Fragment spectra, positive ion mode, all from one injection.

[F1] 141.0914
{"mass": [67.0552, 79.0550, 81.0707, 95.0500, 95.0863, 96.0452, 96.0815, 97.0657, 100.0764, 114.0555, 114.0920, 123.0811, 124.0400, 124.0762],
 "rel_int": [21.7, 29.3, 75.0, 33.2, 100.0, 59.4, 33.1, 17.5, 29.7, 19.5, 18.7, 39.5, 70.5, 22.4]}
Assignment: Losses from the precursor: H2O to 123.0811, CH2O2 to 95.0863, C2H6O to 95.0500, C2H4O2 to 81.0707. Small ions: 123.0811 C8H11O+, 100.0764 C5H10NO+, 97.0657 C6H9O+, 96.0815 C6H10N+, 96.0452 C5H6NO+, 95.0863 C7H11+, 95.0500 C6H7O+, 81.0707 C6H9+, 79.0550 C6H7+. Observed at 7.4 min.

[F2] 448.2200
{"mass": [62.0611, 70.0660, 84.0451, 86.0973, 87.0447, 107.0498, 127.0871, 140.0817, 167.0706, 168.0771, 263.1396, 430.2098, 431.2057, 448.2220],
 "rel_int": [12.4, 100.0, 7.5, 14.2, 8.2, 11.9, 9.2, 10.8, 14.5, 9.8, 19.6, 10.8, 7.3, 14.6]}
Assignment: Likely formula C21H29N5O6 ([M+H]+, ion C21H30N5O6+). (p = 0.79). Observed at 7.3 min.
Assigned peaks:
- 62.0611 C2H8NO+
- 70.0660 C4H8N+
- 84.0451 C4H6NO+
- 86.0973 C5H12N+
- 87.0447 C4H7O2+
- 107.0498 C7H7O+
- 127.0871 C6H11N2O+
- 140.0817 C6H10N3O+
- 167.0706 C9H11O3+
- 168.0771 C7H10N3O2+
- 263.1396 C14H19N2O3+
- 430.2098 C21H28N5O5+
- 448.2220 C21H30N5O6+ precursor

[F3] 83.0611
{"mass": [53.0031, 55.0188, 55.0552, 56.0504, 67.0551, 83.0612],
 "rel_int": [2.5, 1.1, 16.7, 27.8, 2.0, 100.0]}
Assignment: Losses from the precursor: HCN to 56.0504. Observed at 7.4 min.

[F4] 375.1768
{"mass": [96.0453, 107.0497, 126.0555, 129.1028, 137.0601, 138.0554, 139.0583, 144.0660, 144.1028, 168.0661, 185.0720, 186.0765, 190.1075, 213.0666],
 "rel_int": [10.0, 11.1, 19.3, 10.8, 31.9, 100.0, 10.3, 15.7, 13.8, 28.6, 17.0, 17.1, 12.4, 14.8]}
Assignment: Likely formula C16H28N2O9 ([M+H-H2O]+, ion C16H27N2O8+). This scan alone may not settle the call. (p = 0.77). Observed at 7.3 min.
Assigned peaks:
- 96.0453 C5H6NO+
- 107.0497 C7H7O+
- 126.0555 C6H8NO2+
- 129.1028 C6H13N2O+
- 137.0601 C8H9O2+
- 138.0554 C7H8NO2+
- 144.0660 C6H10NO3+
- 144.1028 C7H14NO2+
- 168.0661 C8H10NO3+
- 185.0720 C11H9N2O+
- 186.0765 C8H12NO4+
- 190.1075 C8H16NO4+
Structure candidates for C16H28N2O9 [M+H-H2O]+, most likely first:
- CC(=O)NC1C(O)OC(CO)C(O)C1OC(C)C(=O)NC(C(=O)O)C(C)C (in silico) (13%)
- none of these (87%)

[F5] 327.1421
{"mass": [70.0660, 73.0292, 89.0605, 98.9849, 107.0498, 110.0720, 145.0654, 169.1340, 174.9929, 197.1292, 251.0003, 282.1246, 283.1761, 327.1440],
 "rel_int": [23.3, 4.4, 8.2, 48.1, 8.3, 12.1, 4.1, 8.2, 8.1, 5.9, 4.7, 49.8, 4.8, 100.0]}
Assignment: Small ions: 169.1340 C9H17N2O+, 110.0720 C5H8N3+, 107.0498 C7H7O+, 89.0605 C4H9O2+, 73.0292 C3H5O2+, 70.0660 C4H8N+. Often a marker: 110.0720 (histidine immonium), 89.0605 (polyethylene glycol unit), 70.0660 (proline immonium); isomers are possible. Observed at 7.3 min.

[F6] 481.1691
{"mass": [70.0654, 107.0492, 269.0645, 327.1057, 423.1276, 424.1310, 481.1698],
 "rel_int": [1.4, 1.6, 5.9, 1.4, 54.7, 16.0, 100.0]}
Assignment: Ion formula probably C21H30NaO11+. (p = 0.82). Observed at 7.3 min.
Assigned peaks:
- 269.0645 C10H14NaO7+
- 423.1276 C18H24NaO10+
- 481.1698 C21H30NaO11+ precursor

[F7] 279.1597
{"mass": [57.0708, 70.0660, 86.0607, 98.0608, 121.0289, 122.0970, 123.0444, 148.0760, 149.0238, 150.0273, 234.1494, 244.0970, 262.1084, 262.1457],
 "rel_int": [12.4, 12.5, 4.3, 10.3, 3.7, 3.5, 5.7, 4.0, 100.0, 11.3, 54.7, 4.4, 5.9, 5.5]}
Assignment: Small ions: 123.0444 C7H7O2+, 98.0608 C5H8NO+, 70.0660 C4H8N+. Observed at 7.4 min.

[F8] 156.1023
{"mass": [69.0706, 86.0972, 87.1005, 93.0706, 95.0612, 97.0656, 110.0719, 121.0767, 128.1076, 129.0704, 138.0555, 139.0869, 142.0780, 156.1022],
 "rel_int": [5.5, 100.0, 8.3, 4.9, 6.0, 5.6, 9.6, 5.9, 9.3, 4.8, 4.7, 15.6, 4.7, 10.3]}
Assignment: Likely formula C8H13NO2 ([M+H]+, ion C8H14NO2+). (p = 0.83). Observed at 7.4 min.
Assigned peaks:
- 69.0706 C5H9+
- 86.0972 C5H12N+
- 93.0706 C7H9+
- 97.0656 C6H9O+
- 128.1076 C7H14NO+
- 156.1022 C8H14NO2+ precursor

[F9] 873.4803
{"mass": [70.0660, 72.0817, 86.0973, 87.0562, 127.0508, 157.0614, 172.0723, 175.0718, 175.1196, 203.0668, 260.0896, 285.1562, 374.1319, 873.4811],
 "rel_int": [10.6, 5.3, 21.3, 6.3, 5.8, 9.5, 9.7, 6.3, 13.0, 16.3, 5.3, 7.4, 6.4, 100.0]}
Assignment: Small ions: 172.0723 C6H10N3O3+, 157.0614 C6H9N2O3+, 127.0508 C5H7N2O2+, 87.0562 C3H7N2O+, 86.0973 C5H12N+, 72.0817 C4H10N+, 70.0660 C4H8N+. Often a marker: 86.0973 (leucine or isoleucine immonium), 70.0660 (proline immonium); isomers are possible. Observed at 7.3 min.

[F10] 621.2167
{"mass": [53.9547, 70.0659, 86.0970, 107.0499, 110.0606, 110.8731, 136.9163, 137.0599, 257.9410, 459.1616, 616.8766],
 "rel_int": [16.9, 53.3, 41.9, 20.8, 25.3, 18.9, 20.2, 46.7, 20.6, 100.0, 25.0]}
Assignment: Small ions: 110.0606 C6H8NO+, 107.0499 C7H7O+, 86.0970 C5H12N+, 70.0659 C4H8N+. Often a marker: 86.0970 (leucine or isoleucine immonium), 70.0659 (proline immonium); isomers are possible. Observed at 7.4 min.

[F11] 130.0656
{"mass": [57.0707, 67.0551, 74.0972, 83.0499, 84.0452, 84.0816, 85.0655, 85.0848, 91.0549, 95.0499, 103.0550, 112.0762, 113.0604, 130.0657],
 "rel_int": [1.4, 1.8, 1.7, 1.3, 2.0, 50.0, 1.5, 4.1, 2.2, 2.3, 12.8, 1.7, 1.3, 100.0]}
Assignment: Ion formula probably C9H8N+. Possibly formed in the source. Observed at 7.4 min.

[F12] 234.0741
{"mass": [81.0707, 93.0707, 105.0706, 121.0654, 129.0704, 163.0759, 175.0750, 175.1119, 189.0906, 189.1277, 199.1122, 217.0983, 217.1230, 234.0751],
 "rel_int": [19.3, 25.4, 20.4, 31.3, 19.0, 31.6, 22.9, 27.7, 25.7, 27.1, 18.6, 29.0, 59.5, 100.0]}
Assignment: Composition C10H13NNaO4+; not identified further. This ion alone may not settle the call. Observed at 7.4 min.

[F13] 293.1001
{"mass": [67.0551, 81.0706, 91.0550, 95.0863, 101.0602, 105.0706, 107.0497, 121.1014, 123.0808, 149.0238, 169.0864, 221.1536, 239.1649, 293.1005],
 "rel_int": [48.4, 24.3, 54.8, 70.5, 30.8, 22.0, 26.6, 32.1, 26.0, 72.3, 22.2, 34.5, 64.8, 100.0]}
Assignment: Small ions: 123.0808 C8H11O+, 121.1014 C9H13+, 107.0497 C7H7O+, 105.0706 C8H9+, 101.0602 C5H9O2+, 95.0863 C7H11+, 91.0550 C7H7+, 81.0706 C6H9+, 67.0551 C5H7+. Often a marker: 91.0550 (benzyl or tropylium); isomers are possible. Observed at 7.3 min.

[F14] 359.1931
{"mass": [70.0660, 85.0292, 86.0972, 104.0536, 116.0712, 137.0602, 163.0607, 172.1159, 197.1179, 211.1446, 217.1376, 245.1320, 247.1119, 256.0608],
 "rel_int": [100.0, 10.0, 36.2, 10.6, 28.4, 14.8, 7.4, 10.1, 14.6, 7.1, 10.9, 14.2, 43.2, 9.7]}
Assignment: Small ions: 116.0712 C5H10NO2+, 86.0972 C5H12N+, 85.0292 C4H5O2+, 70.0660 C4H8N+. Often a marker: 86.0972 (leucine or isoleucine immonium), 70.0660 (proline immonium); isomers are possible. Observed at 7.3 min.

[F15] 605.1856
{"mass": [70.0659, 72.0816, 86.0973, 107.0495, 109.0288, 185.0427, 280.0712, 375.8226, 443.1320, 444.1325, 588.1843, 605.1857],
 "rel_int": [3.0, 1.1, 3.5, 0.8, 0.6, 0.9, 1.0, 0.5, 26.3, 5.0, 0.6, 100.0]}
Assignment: Small ions: 86.0973 C5H12N+, 70.0659 C4H8N+. Observed at 7.4 min.

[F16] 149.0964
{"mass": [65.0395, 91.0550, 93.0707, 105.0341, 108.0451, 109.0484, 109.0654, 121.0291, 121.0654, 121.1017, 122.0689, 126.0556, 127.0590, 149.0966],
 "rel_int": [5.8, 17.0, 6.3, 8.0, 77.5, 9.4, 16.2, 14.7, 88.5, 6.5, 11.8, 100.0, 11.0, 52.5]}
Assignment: Composition C10H13O+; not identified further. Observed at 7.3 min.

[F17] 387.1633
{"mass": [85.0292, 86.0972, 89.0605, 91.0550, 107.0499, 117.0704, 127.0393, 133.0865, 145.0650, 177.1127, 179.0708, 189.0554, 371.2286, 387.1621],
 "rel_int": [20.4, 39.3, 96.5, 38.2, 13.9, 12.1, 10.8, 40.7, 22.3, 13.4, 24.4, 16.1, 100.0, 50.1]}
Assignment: Small ions: 133.0865 C6H13O3+, 127.0393 C6H7O3+, 117.0704 C9H9+, 107.0499 C7H7O+, 91.0550 C7H7+, 89.0605 C4H9O2+, 86.0972 C5H12N+, 85.0292 C4H5O2+. Often a marker: 133.0865 (polyethylene glycol unit), 91.0550 (benzyl or tropylium), 89.0605 (polyethylene glycol unit); isomers are possible. Observed at 7.3 min.

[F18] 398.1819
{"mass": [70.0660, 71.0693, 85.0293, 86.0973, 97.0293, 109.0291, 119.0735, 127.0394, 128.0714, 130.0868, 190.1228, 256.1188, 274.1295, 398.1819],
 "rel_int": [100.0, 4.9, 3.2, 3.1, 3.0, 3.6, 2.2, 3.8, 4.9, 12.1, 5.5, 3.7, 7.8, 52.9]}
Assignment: Candidate ion formulas, none certain: C19H28NO8+ (83% of fragment height). If C19H28NO8+: fragments: 274.1295 C12H20NO6+, 190.1228 C12H16NO+. Observed at 7.4 min.

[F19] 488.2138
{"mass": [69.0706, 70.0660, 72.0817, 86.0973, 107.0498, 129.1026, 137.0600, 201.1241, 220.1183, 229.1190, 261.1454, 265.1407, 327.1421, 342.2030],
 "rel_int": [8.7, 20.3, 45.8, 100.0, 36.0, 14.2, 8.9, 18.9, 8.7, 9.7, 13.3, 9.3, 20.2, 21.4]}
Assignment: Ion formula probably C22H34NO11+. The call may need more than this one scan. (p = 0.68). Observed at 7.4 min.
Assigned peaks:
- 69.0706 C5H9+
- 107.0498 C7H7O+
- 137.0600 C8H9O2+
- 220.1183 C9H18NO5+

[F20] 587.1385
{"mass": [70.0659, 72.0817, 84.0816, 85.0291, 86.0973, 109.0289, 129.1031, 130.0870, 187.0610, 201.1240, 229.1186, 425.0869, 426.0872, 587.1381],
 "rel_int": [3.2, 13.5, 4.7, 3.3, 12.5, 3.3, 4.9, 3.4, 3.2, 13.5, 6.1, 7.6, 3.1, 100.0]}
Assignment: Losses from the precursor: C6H10O5 to 425.0869. Small ions: 130.0870 C6H12NO2+, 129.1031 C6H13N2O+, 109.0289 C6H5O2+, 86.0973 C5H12N+, 85.0291 C4H5O2+, 84.0816 C5H10N+, 70.0659 C4H8N+. Often a marker: 86.0973 (leucine or isoleucine immonium), 84.0816 (lysine or pipecolate immonium), 70.0659 (proline immonium); isomers are possible. Observed at 7.3 min.

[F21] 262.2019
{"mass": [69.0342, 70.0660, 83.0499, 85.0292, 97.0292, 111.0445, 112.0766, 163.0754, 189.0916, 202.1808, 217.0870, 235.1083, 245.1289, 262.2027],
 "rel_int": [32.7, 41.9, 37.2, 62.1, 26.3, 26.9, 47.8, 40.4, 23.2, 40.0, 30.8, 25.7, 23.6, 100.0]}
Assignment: Losses from the precursor: C2H4O2 to 202.1808. Candidate ion formulas, none certain: C13H28NO4+ (63% of fragment height). If C13H28NO4+: fragments: 202.1808 C11H24NO2+, 111.0445 C6H7O2+, 97.0292 C5H5O2+, 85.0292 C4H5O2+, 83.0499 C5H7O+, 69.0342 C4H5O+. Observed at 7.3 min.

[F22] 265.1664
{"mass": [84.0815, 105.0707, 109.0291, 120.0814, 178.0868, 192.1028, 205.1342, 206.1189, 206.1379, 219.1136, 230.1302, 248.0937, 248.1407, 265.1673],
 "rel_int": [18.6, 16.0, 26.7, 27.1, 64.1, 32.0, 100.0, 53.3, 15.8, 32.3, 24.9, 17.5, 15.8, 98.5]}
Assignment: Ion formula probably C13H21N4O2+. The call may need more than this one scan. (p = 0.64). Observed at 7.3 min.
Assigned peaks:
- 84.0815 C5H10N+
- 105.0707 C8H9+
- 109.0291 C6H5O2+
- 120.0814 C8H10N+
- 178.0868 C10H12NO2+
- 192.1028 C11H14NO2+
- 205.1342 C12H17N2O+
- 206.1189 C12H16NO2+
- 219.1136 C12H15N2O2+
- 230.1302 C13H16N3O+
- 248.1407 C13H18N3O2+
- 265.1673 C13H21N4O2+ precursor

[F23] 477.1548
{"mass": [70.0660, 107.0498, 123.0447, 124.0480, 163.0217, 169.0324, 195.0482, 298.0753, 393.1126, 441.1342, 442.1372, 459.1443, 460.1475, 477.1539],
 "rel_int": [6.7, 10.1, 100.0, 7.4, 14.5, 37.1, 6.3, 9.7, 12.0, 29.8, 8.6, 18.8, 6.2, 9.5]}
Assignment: Ion formula probably C19H29N2O10S+. (p = 0.80). Observed at 7.4 min.
Assigned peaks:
- 70.0660 C4H8N+
- 107.0498 C7H7O+
- 123.0447 C7H7O2+
- 163.0217 C9H7OS+
- 169.0324 C8H9O2S+
- 195.0482 C10H11O2S+
- 298.0753 C13H16NO5S+
- 393.1126 C18H21N2O6S+
- 441.1342 C19H25N2O8S+
- 459.1443 C19H27N2O9S+
- 477.1539 C19H29N2O10S+ precursor

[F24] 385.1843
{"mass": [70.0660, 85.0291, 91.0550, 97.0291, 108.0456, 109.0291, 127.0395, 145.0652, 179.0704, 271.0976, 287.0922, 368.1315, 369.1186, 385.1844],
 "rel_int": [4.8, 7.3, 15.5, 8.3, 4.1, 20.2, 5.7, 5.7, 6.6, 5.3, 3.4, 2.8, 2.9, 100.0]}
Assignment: Small ions: 145.0652 C10H9O+, 127.0395 C6H7O3+, 109.0291 C6H5O2+, 97.0291 C5H5O2+, 91.0550 C7H7+, 85.0291 C4H5O2+, 70.0660 C4H8N+. Often a marker: 91.0550 (benzyl or tropylium), 70.0660 (proline immonium); isomers are possible. Observed at 7.5 min.

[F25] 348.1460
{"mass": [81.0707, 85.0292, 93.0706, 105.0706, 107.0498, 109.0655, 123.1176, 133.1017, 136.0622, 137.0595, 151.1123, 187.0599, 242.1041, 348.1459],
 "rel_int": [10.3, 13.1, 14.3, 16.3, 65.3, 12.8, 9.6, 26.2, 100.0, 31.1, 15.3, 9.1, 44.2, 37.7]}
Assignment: Small ions: 151.1123 C10H15O+, 136.0622 C5H6N5+, 133.1017 C10H13+, 123.1176 C9H15+, 109.0655 C7H9O+, 107.0498 C7H7O+, 105.0706 C8H9+, 93.0706 C7H9+, 85.0292 C4H5O2+, 81.0707 C6H9+. Often a marker: 136.0622 (protonated adenine); isomers are possible. Observed at 7.5 min.

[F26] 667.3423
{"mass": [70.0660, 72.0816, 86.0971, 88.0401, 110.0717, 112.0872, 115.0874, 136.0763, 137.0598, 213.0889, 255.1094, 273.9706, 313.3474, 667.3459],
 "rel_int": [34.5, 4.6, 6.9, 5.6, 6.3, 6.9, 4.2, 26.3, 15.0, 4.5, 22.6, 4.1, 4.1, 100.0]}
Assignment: Small ions: 136.0763 C8H10NO+, 115.0874 C5H11N2O+, 112.0872 C5H10N3+, 110.0717 C5H8N3+, 88.0401 C3H6NO2+, 86.0971 C5H12N+, 72.0816 C4H10N+, 70.0660 C4H8N+. Often a marker: 136.0763 (tyrosine immonium), 110.0717 (histidine immonium), 86.0971 (leucine or isoleucine immonium); isomers are possible. Observed at 7.3 min.

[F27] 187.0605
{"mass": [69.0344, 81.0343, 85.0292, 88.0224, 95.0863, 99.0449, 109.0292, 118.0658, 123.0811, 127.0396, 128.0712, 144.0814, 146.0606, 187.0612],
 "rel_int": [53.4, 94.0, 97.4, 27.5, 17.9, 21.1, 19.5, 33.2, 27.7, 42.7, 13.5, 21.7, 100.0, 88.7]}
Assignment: Composition C8H11O5+; not identified further. (p = 1.00). Observed at 7.3 min.
Assigned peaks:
- 69.0344 C4H5O+
- 81.0343 C5H5O+
- 85.0292 C4H5O2+
- 99.0449 C5H7O2+
- 109.0292 C6H5O2+
- 127.0396 C6H7O3+
- 187.0612 C8H11O5+ precursor
Structure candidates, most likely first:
- CC(=O)OC1C2OCC(O2)C(O)C1O as [M+H-H2O]+ (15%)
- CC(=O)OC1C(O)C2COC(O2)C1O as [M+H-H2O]+ (12%)
- CC(=O)OC1C2OCC(O2)C2OC21 as [M+H]+ (3%)
- none of these (70%)

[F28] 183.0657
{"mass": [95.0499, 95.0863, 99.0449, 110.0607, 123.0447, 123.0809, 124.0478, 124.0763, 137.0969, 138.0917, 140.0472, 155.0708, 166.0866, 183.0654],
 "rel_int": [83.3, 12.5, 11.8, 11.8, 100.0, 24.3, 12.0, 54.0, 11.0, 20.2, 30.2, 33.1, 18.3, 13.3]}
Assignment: Tentatively Syringaldehyde, COc1cc(C=O)cc(OC)c1O or a related isomer (C9H10O4, [M+H]+). Class: Phenols. (p = 0.69). Observed at 7.4 min.
Assigned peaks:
- 95.0499 C6H7O+
- 95.0863 C7H11+
- 99.0449 C5H7O2+
- 123.0447 C7H7O2+
- 140.0472 C7H8O3+•
- 155.0708 C8H11O3+
- 183.0654 C9H11O4+ precursor
Structure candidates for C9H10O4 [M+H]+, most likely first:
- Syringaldehyde, COc1cc(C=O)cc(OC)c1O (25%)
- 2-hydroxy-3,4-dimethoxybenzaldehyde, COc1ccc(C=O)c(O)c1OC (5%)
- none of these (70%)

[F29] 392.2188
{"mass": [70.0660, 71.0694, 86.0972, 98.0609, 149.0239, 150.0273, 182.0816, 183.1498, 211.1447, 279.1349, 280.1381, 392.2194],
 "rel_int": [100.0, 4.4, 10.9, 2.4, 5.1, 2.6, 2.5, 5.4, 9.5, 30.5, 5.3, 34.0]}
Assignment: Tentatively Ile-Pro-Tyr, CCC(C)C(N)C(=O)N1CCCC1C(=O)NC(Cc1ccc(O)cc1)C(=O)O or a related isomer (C20H29N3O5, [M+H]+). Class: Carboxylic acids and derivatives. (p = 0.53). Observed at 7.4 min.
Assigned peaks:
- 70.0660 C4H8N+
- 86.0972 C5H12N+
- 149.0239 C8H5O3+
- 183.1498 C10H19N2O+
- 211.1447 C11H19N2O2+
- 279.1349 C14H19N2O4+
- 392.2194 C20H30N3O5+ precursor
Structure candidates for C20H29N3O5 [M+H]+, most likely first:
- Ile-Pro-Tyr, CCC(C)C(N)C(=O)N1CCCC1C(=O)NC(Cc1ccc(O)cc1)C(=O)O (29%)
- Leu-Pro-Tyr, CC(C)CC(N)C(=O)N1CCCC1C(=O)NC(Cc1ccc(O)cc1)C(=O)O (15%)
- none of these (56%)

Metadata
Source: Cyrtopodium glutiniferum
Acquired on: Q Exactive Plus
Preparation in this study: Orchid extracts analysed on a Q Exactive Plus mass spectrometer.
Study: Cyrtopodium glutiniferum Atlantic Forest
